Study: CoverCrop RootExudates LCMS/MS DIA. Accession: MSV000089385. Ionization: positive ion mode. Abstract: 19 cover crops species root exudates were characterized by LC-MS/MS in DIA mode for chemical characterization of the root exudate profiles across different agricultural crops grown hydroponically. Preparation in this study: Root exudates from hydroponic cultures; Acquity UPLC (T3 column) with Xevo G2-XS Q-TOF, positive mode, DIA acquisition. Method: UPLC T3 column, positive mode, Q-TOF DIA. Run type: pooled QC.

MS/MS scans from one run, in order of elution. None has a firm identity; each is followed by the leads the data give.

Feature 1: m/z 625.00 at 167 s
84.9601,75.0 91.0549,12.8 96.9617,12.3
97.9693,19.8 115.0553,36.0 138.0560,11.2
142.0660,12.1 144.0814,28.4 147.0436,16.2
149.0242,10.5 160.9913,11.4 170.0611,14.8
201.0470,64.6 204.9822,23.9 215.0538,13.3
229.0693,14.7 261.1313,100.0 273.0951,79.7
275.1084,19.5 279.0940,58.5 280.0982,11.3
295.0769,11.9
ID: Likely inorganic or metal-containing ion. This scan alone may not settle the call. Estimated probability 0.78.

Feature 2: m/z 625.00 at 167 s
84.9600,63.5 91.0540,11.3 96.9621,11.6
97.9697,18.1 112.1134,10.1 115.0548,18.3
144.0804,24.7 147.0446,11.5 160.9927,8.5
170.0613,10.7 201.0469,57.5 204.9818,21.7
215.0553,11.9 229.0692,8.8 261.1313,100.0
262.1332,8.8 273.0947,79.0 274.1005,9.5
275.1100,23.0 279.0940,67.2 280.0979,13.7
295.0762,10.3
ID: Likely inorganic or metal-containing ion. This scan alone may not settle the call. Estimated probability 0.78.

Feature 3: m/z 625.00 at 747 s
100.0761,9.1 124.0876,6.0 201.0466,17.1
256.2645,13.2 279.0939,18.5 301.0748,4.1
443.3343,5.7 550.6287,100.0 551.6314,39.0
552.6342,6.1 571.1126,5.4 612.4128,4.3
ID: Likely siloxane background ion. This scan alone may not settle the call. Estimated probability 0.93.
